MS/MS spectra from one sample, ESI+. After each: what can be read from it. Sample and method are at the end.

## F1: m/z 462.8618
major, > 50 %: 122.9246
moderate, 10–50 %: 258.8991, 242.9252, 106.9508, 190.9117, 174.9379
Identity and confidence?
Likely inorganic or metal-containing ion. (p = 0.80). Eluted at 1.8 min.

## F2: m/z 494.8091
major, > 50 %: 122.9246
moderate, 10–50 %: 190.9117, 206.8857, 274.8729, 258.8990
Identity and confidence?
Likely inorganic or metal-containing ion. (p = 0.80). Eluted at 1.8 min.

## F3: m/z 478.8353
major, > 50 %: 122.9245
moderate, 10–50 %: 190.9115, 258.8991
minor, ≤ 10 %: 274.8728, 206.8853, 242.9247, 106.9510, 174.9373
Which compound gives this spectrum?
Likely inorganic or metal-containing ion. (p = 0.80). Eluted at 1.8 min.

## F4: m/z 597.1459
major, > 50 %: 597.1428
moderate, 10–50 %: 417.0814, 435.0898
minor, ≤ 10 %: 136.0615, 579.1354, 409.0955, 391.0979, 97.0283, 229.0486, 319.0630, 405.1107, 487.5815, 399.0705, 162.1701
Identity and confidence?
Ion formula probably C26H29O16+. Eluted at 1.9 min.

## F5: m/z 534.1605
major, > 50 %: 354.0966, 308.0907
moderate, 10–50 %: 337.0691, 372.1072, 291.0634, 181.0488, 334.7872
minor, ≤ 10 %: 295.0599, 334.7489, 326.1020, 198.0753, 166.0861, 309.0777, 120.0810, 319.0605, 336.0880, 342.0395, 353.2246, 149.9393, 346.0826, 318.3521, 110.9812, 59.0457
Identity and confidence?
Likely formula C25H27NO12 ([M+H]+, ion C25H28NO12+). Eluted at 1.9 min.

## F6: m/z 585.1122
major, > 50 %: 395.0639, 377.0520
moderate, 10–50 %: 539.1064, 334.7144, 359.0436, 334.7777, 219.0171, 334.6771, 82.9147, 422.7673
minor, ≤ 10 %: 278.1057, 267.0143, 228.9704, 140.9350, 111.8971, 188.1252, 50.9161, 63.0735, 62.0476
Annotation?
Mass differences fit CH2O2 to 539.1064. Formula candidates: C25H26KN2O12+ 0.52; C24H26ClN2O13+ 0.13. Top candidate: [M+K]+ of C25H26N2O12. Assuming C25H26KN2O12+: main product ions: 539.1064 C24H24KN2O10+, 395.0639 C18H16KN2O6+, 359.0436 C18H12KN2O4+, 267.0143 C11H7O8+, 219.0171 C8H8KN2O3+. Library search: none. Eluted at 3.2 min.

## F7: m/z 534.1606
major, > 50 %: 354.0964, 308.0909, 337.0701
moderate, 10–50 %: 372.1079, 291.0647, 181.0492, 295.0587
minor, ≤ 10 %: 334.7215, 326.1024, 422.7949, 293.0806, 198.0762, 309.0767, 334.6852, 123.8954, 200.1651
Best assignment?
Likely formula C25H27NO12 ([M+H]+, ion C25H28NO12+). Eluted at 3.2 min.

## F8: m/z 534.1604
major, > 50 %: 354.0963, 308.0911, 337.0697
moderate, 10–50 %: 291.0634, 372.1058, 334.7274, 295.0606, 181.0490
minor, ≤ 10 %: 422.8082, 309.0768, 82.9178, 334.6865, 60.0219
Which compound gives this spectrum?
Likely formula C25H27NO12 ([M+H]+, ion C25H28NO12+). Eluted at 3.3 min.

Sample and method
Species: Cypripedium reginae
Mass spectrometer: Orbitrap Fusion
Study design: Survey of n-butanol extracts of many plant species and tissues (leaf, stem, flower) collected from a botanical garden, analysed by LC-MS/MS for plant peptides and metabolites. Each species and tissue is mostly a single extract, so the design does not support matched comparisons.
Material: flower
Setting: botanical garden, adult live plants
Title: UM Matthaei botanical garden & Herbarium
